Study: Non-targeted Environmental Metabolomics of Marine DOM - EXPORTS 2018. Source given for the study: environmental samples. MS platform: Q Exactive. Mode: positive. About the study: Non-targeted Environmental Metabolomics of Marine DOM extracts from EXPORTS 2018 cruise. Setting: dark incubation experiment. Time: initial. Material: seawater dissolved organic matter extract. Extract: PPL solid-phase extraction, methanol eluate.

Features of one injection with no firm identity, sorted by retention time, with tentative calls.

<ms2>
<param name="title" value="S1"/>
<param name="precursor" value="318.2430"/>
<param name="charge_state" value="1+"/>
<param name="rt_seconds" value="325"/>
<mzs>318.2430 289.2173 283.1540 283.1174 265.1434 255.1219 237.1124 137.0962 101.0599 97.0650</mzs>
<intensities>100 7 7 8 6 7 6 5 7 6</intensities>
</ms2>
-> Ion formula C20H32NO2+; adduct and structure open. This scan alone may not settle the call. Estimated probability 0.90.
Assigned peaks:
318.2430: C20H32NO2+ precursor
289.2173: C19H29O2+ (loss of CH3N)
137.0962: C9H13O+ (loss of C11H19NO)
101.0599: C5H9O2+
97.0650: C6H9O+

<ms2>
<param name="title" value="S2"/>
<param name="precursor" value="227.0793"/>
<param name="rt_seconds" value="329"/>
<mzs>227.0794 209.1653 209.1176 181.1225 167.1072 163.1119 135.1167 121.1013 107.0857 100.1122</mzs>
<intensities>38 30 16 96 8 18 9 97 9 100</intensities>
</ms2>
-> Ion formula probably C11H12N2NaO2+. The call may need more than this one scan. Some main peaks are unassigned, so the spectrum may be mixed.

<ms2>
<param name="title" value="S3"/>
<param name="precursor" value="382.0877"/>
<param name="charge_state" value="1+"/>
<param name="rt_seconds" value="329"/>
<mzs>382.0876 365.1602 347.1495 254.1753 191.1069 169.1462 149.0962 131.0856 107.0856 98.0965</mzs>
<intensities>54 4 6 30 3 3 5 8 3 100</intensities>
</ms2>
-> Small ions: 131.0856 C10H11+, 98.0965 C6H12N+. Tentative formulas, best first: C18H21ClNO4S+ 0.14.

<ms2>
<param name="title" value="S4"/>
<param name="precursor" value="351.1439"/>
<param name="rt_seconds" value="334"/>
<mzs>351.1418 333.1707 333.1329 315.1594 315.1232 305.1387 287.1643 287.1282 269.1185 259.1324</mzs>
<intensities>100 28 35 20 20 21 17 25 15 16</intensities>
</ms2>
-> Neutral losses: H2O to 333.1329, 2 H2O to 315.1232, CH2O2 to 305.1387, CH2O2 + H2O to 287.1282.

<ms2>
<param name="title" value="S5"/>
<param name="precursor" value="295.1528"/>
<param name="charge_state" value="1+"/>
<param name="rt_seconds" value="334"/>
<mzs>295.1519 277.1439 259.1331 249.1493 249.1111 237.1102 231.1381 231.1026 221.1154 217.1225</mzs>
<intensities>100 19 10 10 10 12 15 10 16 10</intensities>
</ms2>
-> Ion formula probably C14H24NaO5+. This scan alone may not settle the call. Estimated probability 0.65.
Assigned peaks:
295.1519: C14H24NaO5+ precursor
237.1102: C11H18NaO4+ (loss of C3H6O)
221.1154: C11H18NaO3+ (loss of C3H6O2)
217.1225: C14H17O2+ (loss of H7NaO3)

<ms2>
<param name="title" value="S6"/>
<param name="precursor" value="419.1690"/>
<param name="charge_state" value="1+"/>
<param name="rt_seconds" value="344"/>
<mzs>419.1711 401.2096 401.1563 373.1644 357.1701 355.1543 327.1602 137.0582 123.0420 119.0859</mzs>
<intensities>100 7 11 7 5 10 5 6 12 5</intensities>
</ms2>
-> Ion formula probably C22H27O8+. This scan alone may not settle the call. Estimated probability 0.53.
Assigned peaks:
419.1711: C22H27O8+ precursor
373.1644: C21H25O6+ (loss of CH2O2)
357.1701: C21H25O5+ (loss of CH2O3)
355.1543: C21H23O5+ (loss of CH2O2 + H2O)
327.1602: C20H23O4+ (loss of C2H4O4)
119.0859: C9H11+

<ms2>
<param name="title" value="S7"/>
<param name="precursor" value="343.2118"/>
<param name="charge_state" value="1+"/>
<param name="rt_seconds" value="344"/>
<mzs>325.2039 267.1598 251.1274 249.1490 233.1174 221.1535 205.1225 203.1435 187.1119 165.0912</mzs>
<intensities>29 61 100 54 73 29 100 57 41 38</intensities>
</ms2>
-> Ion formula probably C18H31O6+. Estimated probability 0.81.
Assigned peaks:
267.1598: C15H23O4+ (loss of C3H8O2)
249.1490: C15H21O3+ (loss of C3H10O3)
221.1535: C14H21O2+ (loss of C4H10O4)
187.1119: C13H15O+ (loss of C5H16O5)
165.0912: C10H13O2+ (loss of C8H18O4)

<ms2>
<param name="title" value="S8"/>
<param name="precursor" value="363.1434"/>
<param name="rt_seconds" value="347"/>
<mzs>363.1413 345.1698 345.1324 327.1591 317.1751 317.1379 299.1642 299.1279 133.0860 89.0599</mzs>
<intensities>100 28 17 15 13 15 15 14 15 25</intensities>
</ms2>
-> Neutral losses: H2O to 345.1324, CH2O2 to 317.1379, CH2O2 + H2O to 299.1279. Small ions: 133.0860 C6H13O3+, 89.0599 C4H9O2+.

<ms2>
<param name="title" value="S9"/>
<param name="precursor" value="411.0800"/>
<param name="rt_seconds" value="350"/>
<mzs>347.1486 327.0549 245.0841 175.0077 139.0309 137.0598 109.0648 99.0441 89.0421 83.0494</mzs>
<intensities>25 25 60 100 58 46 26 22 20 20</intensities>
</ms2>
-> Small ions: 137.0598 C8H9O2+, 109.0648 C7H9O+, 99.0441 C5H7O2+, 83.0494 C5H7O+.

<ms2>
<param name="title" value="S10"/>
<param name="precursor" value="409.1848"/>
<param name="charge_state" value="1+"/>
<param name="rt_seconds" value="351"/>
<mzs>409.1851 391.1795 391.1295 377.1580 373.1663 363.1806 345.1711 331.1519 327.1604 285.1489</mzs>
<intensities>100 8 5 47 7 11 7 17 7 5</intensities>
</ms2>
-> Ion formula probably C21H29O8+. This scan alone may not settle the call.

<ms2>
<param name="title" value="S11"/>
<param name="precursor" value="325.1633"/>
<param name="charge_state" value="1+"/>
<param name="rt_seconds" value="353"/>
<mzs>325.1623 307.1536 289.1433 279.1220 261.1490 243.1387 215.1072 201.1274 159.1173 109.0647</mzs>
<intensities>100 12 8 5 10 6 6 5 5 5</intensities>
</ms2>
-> Neutral losses: H2O to 307.1536, 2 H2O to 289.1433, C2H6O to 279.1220. Small ions: 159.1173 C12H15+, 109.0647 C7H9O+.

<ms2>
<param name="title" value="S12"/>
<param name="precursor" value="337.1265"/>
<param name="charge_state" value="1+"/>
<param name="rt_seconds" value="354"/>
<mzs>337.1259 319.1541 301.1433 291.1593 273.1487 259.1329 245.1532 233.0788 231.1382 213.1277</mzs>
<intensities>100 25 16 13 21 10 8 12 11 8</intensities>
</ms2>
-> Likely calcium adduct ion: CaC15H25N2O2S+. Estimated probability 0.61.

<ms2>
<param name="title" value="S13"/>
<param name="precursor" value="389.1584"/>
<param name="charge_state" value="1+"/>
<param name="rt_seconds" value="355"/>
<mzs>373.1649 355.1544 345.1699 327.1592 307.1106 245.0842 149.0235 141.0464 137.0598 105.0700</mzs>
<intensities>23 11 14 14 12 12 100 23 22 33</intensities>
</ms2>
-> Ion formula probably C19H26NaO7+. This scan alone may not settle the call. Estimated probability 0.59.
Assigned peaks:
149.0235: C8H5O3+
137.0598: C8H9O2+
105.0700: C8H9+

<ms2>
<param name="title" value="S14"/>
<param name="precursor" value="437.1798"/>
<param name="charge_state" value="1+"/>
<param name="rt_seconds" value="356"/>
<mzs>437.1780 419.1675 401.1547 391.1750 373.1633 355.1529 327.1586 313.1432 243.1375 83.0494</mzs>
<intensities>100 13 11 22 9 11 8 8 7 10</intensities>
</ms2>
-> Neutral losses: CH2O2 to 391.1750, CH2O2 + H2O to 373.1633. Small ions: 83.0494 C5H7O+.

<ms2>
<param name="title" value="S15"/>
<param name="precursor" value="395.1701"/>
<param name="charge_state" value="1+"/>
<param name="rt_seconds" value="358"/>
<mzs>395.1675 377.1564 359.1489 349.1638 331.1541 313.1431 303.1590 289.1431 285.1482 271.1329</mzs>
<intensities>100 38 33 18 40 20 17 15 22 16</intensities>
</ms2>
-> Neutral losses: 2 H2O to 359.1489, CH2O2 to 349.1638, CH2O2 + H2O to 331.1541.

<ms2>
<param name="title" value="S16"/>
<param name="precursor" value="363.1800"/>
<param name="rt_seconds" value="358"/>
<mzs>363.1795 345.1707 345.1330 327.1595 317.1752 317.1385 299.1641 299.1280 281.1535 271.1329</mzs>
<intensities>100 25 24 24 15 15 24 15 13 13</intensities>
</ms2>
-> C20H27O6+; most likely C20H26O6 as [M+H]+. No structure assigned. Estimated probability 0.90.
Assigned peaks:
363.1795: C20H27O6+ precursor
345.1707: C20H25O5+ (loss of H2O)
327.1595: C20H23O4+ (loss of 2 H2O)
317.1752: C19H25O4+ (loss of CH2O2)
317.1385: C18H21O5+ (loss of C2H6O)
299.1641: C19H23O3+ (loss of CH2O2 + H2O)
299.1280: C18H19O4+ (loss of C2H8O2)
281.1535: C19H21O2+ (loss of CH6O4)
271.1329: C17H19O3+ (loss of C3H8O3)

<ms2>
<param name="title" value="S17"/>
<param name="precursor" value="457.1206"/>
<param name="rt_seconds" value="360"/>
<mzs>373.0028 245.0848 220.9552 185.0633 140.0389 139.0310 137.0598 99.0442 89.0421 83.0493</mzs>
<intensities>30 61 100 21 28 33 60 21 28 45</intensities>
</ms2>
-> Small ions: 137.0598 C8H9O2+, 99.0442 C5H7O2+, 83.0493 C5H7O+.

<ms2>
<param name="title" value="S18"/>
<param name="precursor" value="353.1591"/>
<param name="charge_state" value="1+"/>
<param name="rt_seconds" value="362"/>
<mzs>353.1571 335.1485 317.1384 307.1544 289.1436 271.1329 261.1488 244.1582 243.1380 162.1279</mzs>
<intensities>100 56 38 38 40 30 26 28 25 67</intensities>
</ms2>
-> Neutral losses: H2O to 335.1485, 2 H2O to 317.1384, CH2O2 to 307.1544, CH2O2 + H2O to 289.1436. Small ions: 162.1279 C11H16N+.

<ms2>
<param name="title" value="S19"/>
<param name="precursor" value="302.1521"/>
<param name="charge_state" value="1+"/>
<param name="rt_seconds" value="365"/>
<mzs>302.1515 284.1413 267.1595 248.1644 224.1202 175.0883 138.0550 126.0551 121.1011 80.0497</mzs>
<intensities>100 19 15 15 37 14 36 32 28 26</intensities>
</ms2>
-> Neutral losses: H2O to 284.1413. Tentative formulas, best first: C14H25NO4P+ 0.63; C15H25ClNO3+ 0.12. If right, neutral C14H24NO4P, [M+H]+. If C14H25NO4P+: fragments: 284.1413 C14H23NO3P+, 121.1011 C9H13+, 80.0497 C5H6N+.

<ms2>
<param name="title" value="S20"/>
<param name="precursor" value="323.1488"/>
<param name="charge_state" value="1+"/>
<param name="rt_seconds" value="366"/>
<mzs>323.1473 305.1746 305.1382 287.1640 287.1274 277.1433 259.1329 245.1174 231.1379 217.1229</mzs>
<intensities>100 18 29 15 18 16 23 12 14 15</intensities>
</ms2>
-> Neutral losses: H2O to 305.1382, 2 H2O to 287.1274, CH2O2 to 277.1433, CH2O2 + H2O to 259.1329.

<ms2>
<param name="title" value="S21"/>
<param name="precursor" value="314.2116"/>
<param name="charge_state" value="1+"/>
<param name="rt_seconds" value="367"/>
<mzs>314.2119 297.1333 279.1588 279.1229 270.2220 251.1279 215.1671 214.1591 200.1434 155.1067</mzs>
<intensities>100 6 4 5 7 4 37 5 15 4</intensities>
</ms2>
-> C20H28NO2+; most likely C20H27NO2 as [M+H]+. No structure assigned. Estimated probability 0.70.
Assigned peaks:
314.2119: C20H28NO2+ precursor
270.2220: C19H28N+ (loss of CO2)
215.1671: C15H21N+•
214.1591: C15H20N+ (loss of C5H8O2)
200.1434: C14H18N+ (loss of C6H10O2)
155.1067: C9H15O2+ (loss of C11H13N)

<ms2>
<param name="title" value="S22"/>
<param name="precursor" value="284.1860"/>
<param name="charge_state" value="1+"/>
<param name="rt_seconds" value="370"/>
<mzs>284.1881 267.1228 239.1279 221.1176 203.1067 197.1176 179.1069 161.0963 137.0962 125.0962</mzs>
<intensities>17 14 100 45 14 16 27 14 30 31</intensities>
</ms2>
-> Ion formula probably C15H26NO4+. Another ion of the same compound would help confirm this. Estimated probability 0.65.
Assigned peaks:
284.1881: C15H26NO4+ precursor
239.1279: C13H19O4+ (loss of C2H7N)
221.1176: C13H17O3+ (loss of C2H9NO)
203.1067: C13H15O2+ (loss of C2H11NO2)
197.1176: C11H17O3+ (loss of C4H9NO)
179.1069: C11H15O2+ (loss of C4H11NO2)
137.0962: C9H13O+ (loss of C6H13NO3)
125.0962: C8H13O+ (loss of C7H13NO3)

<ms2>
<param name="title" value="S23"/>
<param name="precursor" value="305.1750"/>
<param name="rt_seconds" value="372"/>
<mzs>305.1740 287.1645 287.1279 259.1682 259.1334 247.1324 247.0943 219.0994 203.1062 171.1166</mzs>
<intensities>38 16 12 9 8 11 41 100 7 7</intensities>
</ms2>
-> Ion formula C18H25O4+; adduct and structure open.

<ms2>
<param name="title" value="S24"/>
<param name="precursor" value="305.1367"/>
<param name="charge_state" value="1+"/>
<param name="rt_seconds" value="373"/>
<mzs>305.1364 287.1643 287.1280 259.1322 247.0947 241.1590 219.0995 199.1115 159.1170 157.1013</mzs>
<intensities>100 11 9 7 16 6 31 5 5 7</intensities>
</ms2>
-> Neutral losses: CH2O2 to 259.1322. Small ions: 159.1170 C12H15+, 157.1013 C12H13+.

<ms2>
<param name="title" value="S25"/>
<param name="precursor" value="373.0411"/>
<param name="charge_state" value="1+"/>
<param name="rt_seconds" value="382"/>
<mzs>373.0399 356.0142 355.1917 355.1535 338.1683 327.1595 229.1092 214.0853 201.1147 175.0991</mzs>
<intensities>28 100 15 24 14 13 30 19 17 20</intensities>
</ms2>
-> Neutral losses: NH3 to 356.0142.

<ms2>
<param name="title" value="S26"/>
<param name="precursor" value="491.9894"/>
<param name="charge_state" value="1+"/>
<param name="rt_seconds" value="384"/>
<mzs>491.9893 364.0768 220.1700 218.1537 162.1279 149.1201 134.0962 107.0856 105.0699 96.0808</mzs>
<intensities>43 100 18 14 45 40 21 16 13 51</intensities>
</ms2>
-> Small ions: 162.1279 C11H16N+, 134.0962 C9H12N+, 107.0856 C8H11+, 105.0699 C8H9+, 96.0808 C6H10N+.

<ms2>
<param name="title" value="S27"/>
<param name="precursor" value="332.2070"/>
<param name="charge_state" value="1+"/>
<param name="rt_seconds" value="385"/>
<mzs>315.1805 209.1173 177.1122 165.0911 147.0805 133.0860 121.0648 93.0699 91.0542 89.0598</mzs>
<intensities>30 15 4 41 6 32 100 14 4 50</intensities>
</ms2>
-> [M+NH4]+ of C16H26O6, probably 2-[2-[2-[2-(2-phenoxyethoxy)ethoxy]ethoxy]ethoxy]ethanol, OCCOCCOCCOCCOCCOc1ccccc1. Estimated probability 0.76.
Chance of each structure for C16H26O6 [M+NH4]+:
2-[2-[2-[2-(2-phenoxyethoxy)ethoxy]ethoxy]ethoxy]ethanol, OCCOCCOCCOCCOCCOc1ccccc1, p=76%
other, p=24%
Assigned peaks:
315.1805: C16H27O6+ (loss of NH3)
177.1122: C8H17O4+ (loss of C8H13NO2)
165.0911: C10H13O2+ (loss of C6H17NO4)
147.0805: C10H11O+ (loss of C6H19NO5)
133.0860: C6H13O3+ (loss of C10H17NO3)
121.0648: C8H9O+
93.0699: C7H9+
89.0598: C4H9O2+

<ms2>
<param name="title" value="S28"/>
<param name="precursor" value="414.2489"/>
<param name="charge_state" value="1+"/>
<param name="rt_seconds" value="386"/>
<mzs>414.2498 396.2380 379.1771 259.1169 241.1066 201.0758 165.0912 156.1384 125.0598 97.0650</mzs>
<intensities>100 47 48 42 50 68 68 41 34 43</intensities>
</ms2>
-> Ion formula probably C21H36NO7+. Estimated probability 0.72.
Assigned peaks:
414.2498: C21H36NO7+ precursor
396.2380: C21H34NO6+ (loss of H2O)
241.1066: C12H17O5+ (loss of C9H19NO2)
201.0758: C9H13O5+
165.0912: C10H13O2+
156.1384: C9H18NO+
125.0598: C7H9O2+
97.0650: C6H9O+

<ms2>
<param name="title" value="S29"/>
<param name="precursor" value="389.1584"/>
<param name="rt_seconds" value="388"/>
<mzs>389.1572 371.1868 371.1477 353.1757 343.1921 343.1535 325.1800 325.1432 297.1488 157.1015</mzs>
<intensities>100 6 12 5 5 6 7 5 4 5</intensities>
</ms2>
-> Ion formula probably C19H26NaO7+. Estimated probability 0.74.
Assigned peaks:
389.1572: C19H26NaO7+ precursor
371.1477: C19H24NaO6+ (loss of H2O)
297.1488: C19H21O3+ (loss of H5NaO4)
157.1015: C12H13+

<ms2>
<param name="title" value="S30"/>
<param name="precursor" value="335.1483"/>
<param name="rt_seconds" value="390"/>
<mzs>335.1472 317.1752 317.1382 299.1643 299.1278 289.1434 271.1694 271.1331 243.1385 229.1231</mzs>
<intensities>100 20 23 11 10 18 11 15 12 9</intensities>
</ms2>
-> Neutral losses: H2O to 317.1382, 2 H2O to 299.1278, CH2O2 to 289.1434, CH2O2 + H2O to 271.1331.

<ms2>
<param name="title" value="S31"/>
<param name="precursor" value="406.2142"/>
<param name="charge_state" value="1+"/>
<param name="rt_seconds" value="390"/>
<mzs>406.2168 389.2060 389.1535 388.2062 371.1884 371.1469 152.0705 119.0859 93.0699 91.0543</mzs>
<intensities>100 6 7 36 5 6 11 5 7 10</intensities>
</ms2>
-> Small ions: 152.0705 C8H10NO2+, 119.0859 C9H11+, 93.0699 C7H9+, 91.0543 C7H7+.

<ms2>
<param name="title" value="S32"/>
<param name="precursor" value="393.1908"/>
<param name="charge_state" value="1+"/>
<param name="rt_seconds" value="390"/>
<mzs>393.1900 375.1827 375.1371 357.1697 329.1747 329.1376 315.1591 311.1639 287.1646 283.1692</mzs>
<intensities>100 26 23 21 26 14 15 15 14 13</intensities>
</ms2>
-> C21H29O7+; most likely C21H28O7 as [M+H]+. No structure assigned. Class: Prenol lipids. Estimated probability 0.87.
Assigned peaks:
393.1900: C21H29O7+ precursor
357.1697: C21H25O5+ (loss of 2 H2O)
329.1747: C20H25O4+ (loss of CH2O2 + H2O)
315.1591: C19H23O4+ (loss of C2H6O3)
311.1639: C20H23O3+ (loss of CH6O4)
287.1646: C18H23O3+ (loss of C3H6O4)
283.1692: C19H23O2+ (loss of C2H6O5)

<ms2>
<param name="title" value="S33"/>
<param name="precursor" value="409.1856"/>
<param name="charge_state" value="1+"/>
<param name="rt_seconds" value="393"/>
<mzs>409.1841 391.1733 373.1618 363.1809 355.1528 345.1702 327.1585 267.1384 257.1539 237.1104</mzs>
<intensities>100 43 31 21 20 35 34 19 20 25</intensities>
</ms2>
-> Ion formula probably C21H29O8+. Estimated probability 0.84.
Assigned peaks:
409.1841: C21H29O8+ precursor
363.1809: C20H27O6+ (loss of CH2O2)
345.1702: C20H25O5+ (loss of CH2O2 + H2O)
327.1585: C20H23O4+ (loss of CH6O4)
267.1384: C18H19O2+ (loss of C3H10O6)
257.1539: C17H21O2+ (loss of C4H8O6)

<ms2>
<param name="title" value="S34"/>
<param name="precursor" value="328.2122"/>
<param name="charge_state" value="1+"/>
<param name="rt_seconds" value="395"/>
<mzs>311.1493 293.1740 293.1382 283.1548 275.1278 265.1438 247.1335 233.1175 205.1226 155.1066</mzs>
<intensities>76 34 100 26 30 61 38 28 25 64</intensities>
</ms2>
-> Neutral losses: H2O + NH3 to 293.1740, C2H7N to 283.1548. Small ions: 155.1066 C9H15O2+.
